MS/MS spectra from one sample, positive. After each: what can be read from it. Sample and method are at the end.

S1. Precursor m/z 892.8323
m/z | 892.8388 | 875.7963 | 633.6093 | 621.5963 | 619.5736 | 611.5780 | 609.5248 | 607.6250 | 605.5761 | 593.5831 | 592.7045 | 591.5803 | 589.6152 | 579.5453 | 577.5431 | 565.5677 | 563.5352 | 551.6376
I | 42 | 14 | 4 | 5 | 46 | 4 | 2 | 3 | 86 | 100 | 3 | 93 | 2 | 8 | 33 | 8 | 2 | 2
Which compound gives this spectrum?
The ion is C56H110NO6+. This scan alone may not settle the call. Retention 28.9 min.

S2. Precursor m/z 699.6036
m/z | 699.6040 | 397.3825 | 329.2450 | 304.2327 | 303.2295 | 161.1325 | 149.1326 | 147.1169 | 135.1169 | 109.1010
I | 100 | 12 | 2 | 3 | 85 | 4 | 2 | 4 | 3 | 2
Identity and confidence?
Likely SE 29:1/18:2, CCCCCC=CCC=CCCCCCCCC(=O)OC1CCC2(C)C(=CCC3C2CCC2(C)C(C(C)CCC(CC)C(C)C)CCC32)C1 or a close isomer (C47H80O2, [M+Na]+). Class: Steroids and steroid derivatives. Retention 28.8 min.
Ranked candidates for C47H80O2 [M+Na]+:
- SE 29:1/18:2, CCCCCC=CCC=CCCCCCCCC(=O)OC1CCC2(C)C(=CCC3C2CCC2(C)C(C(C)CCC(CC)C(C)C)CCC32)C1 79%
- other 21%
Assigned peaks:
- 147.1169 = C11H15+
- 161.1325 = C12H17+
- 303.2295 = C18H32NaO2+
- 397.3825 = C29H49+
- 699.6040 = C47H80NaO2+ (precursor)

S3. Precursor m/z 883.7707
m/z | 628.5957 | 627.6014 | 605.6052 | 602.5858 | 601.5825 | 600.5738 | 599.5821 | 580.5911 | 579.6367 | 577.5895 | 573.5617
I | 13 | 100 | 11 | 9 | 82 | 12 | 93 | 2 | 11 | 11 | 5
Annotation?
The ion is C55H104NaO6+. This scan alone may not settle the call. Retention 28.6 min.

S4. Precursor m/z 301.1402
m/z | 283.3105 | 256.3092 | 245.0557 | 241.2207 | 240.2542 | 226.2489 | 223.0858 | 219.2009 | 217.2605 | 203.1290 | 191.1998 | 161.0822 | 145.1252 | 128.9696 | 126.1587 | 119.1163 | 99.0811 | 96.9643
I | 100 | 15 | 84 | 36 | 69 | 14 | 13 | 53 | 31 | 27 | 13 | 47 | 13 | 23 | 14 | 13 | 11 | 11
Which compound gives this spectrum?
Ion formula probably C16H22NaO4+. This scan alone may not settle the call. Much of the strong signal is not assigned to this ion. Retention 28.8 min.

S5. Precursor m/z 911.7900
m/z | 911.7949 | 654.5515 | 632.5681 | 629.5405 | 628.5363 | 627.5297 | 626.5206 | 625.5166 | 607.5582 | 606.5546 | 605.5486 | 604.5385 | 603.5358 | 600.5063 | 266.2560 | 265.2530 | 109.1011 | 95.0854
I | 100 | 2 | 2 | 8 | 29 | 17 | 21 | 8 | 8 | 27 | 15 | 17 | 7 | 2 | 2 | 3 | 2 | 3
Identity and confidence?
Ion formula probably C57H106NaO6+. What was isolated is the M+2 isotope of that ion. Retention 28.7 min.

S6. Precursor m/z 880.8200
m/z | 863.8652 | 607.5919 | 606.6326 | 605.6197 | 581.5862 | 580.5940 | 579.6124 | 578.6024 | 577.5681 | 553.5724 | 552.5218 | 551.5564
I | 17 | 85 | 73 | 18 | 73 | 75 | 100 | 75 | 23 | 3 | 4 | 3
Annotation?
Ion formula probably C55H108NO6+. What was isolated is the M+2 isotope of that ion. Retention 28.7 min.

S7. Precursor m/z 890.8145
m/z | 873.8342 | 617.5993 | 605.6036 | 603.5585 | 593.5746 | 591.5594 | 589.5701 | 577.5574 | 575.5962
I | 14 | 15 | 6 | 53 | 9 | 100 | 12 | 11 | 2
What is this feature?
The ion is C56H108NO6+. Class: Glycerolipids. This scan alone may not settle the call. Retention 28.5 min.
Assigned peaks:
- 603.5585 = C39H73NO3+•

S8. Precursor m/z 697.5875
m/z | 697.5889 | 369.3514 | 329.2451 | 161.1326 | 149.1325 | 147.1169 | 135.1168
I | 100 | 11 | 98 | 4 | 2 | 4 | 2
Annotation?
Ion C47H78NaO2+, likely [M+Na]+ of C47H78O2; structure open. Retention 28.5 min.
Assigned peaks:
- 161.1326 = C12H17+
- 329.2451 = C20H34NaO2+
- 369.3514 = C27H45+
- 697.5889 = C47H78NaO2+ (precursor)

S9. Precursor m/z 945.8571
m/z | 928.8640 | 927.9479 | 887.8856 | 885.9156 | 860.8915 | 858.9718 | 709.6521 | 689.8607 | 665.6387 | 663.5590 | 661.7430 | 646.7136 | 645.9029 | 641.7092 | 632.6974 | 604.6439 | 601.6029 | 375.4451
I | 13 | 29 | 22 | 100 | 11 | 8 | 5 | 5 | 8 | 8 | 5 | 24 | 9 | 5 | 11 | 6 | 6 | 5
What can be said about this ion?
Ion formula probably C59H113N2O6+. Another ion of the same compound would help confirm this. Retention 28.7 min.

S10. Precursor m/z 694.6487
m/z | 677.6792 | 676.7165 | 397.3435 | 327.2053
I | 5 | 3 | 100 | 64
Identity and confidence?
Ion formula probably C47H84NO2+. This scan alone may not settle the call. Retention 28.9 min.

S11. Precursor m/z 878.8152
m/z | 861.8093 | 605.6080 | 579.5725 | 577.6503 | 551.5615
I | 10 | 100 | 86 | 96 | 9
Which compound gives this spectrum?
Ion formula probably C55H108NO6+. Retention 28.6 min.
Assigned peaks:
- 579.5725 = C38H75O3+

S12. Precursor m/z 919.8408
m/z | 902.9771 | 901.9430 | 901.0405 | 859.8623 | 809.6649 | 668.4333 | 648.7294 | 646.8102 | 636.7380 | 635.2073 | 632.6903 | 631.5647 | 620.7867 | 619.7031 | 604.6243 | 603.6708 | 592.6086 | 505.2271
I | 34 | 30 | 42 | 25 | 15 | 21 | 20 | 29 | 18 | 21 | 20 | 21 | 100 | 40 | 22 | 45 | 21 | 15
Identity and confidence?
Ion formula probably C57H111N2O6+. Another ion of the same compound would help confirm this. Retention 28.7 min.

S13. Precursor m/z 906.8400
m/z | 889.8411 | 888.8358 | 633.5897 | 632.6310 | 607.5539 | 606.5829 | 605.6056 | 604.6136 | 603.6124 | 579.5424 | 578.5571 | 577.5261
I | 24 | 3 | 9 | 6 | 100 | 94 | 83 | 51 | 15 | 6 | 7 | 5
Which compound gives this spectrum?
Ion formula probably C57H110NO6+. What was isolated is the M+2 isotope of that ion. Retention 28.6 min.

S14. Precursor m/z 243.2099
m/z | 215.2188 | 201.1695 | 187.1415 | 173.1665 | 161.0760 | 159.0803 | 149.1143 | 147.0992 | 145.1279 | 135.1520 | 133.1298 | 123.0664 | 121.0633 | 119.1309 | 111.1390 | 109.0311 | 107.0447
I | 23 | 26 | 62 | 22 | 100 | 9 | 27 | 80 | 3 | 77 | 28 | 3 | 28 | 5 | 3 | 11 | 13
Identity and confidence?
The ion is C18H27+. This scan alone may not settle the call. Much of the strong signal is not assigned to this ion. Retention 28.5 min.

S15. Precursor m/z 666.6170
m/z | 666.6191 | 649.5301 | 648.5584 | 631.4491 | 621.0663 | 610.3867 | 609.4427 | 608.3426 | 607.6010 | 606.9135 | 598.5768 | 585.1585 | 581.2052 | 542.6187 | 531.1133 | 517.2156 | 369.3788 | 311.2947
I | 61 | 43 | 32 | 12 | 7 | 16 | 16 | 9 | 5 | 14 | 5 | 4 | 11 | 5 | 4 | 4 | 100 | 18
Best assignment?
Ion formula probably C45H80NO2+. This scan alone may not settle the call. Much of the strong signal is not assigned to this ion. Retention 28.9 min.

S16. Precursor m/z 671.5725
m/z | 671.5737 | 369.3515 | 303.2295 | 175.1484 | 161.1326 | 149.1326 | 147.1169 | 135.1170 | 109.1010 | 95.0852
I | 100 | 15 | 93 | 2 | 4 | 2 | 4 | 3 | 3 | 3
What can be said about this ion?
Tentatively the lipid CE 18:2 (C45H76O2, [M+Na]+). Retention 28.9 min.
Assigned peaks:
- 147.1169 = C11H15+
- 161.1326 = C12H17+
- 303.2295 = C18H32NaO2+
- 369.3515 = C27H45+
- 671.5737 = C45H76NaO2+ (precursor)

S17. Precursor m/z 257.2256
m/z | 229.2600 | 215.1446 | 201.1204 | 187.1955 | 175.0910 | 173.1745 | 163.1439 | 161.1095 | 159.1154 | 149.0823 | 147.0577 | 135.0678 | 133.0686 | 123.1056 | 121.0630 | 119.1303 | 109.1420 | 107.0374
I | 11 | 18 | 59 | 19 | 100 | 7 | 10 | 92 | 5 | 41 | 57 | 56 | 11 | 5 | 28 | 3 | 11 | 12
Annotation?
The ion is C19H29+. This scan alone may not settle the call. Much of the strong signal is not assigned to this ion. Retention 28.5 min.

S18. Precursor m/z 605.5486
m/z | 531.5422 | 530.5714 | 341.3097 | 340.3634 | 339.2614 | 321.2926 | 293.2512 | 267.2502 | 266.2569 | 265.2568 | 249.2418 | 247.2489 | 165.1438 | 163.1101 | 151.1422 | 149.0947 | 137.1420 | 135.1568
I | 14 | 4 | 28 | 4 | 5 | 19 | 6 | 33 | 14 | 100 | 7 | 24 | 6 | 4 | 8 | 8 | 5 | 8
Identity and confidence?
Ion formula probably C39H73O4+. Retention 28.7 min.

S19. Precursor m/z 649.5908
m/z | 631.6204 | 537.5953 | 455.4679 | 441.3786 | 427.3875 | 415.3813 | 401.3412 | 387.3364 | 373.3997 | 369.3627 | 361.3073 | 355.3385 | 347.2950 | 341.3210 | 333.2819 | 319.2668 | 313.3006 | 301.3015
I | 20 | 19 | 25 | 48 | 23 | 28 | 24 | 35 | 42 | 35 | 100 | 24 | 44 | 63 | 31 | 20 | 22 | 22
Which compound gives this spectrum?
Ion formula probably C45H77O2+. This scan alone may not settle the call. Much of the strong signal is not assigned to this ion. Retention 28.5 min.

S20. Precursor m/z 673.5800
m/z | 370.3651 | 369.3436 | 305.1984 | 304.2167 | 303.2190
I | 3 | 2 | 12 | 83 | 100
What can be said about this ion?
Ion formula probably C45H76NaO2+. What was isolated is the M+2 isotope of that ion. Retention 28.5 min.

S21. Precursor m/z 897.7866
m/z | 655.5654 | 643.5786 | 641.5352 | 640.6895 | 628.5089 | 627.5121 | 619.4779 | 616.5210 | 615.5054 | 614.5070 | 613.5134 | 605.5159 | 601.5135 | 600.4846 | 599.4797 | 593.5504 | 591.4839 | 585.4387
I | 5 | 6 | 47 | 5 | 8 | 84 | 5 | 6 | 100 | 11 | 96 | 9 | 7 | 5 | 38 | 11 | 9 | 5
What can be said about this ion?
Ion formula probably C56H106NaO6+. This scan alone may not settle the call. Retention 29.0 min.

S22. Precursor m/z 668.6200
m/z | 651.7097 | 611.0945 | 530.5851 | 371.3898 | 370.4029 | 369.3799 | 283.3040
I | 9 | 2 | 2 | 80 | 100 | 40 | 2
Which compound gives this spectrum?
Ion formula probably C41H82NO5+. This scan alone may not settle the call. Retention 28.6 min.

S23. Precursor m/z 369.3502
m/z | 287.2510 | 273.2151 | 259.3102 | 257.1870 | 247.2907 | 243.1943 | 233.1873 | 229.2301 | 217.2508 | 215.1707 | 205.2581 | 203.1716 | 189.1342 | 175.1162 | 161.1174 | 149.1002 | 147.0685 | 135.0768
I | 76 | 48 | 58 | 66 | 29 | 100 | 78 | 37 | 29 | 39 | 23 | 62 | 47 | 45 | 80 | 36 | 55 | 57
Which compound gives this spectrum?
The ion is C27H45+. This scan alone may not settle the call. Much of the strong signal is not assigned to this ion. Retention 28.5 min.

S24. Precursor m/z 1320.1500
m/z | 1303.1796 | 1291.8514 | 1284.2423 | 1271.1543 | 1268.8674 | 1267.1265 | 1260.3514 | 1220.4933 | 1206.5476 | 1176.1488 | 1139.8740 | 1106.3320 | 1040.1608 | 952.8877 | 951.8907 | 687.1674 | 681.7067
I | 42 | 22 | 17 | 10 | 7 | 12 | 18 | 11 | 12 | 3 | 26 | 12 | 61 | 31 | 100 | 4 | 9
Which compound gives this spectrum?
Ion formula probably C90H152NaO4+. Another ion of the same compound would help confirm this. Retention 28.5 min.

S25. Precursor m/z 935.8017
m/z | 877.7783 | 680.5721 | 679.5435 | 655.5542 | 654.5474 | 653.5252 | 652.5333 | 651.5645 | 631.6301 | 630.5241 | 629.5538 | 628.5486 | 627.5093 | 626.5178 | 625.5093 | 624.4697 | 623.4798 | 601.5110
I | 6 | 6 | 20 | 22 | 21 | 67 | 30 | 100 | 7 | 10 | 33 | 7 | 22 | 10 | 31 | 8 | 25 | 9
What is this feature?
The ion is C59H108NaO6+. This scan alone may not settle the call. Retention 28.9 min.

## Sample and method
Source: Homo sapiens
Mass spectrometer: LTQ Velos ETD
Study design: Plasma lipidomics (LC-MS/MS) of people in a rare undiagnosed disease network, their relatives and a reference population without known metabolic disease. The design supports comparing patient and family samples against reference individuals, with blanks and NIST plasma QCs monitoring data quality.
Method: LC-MS/MS lipidomics positive mode
Material: blood plasma
Clinical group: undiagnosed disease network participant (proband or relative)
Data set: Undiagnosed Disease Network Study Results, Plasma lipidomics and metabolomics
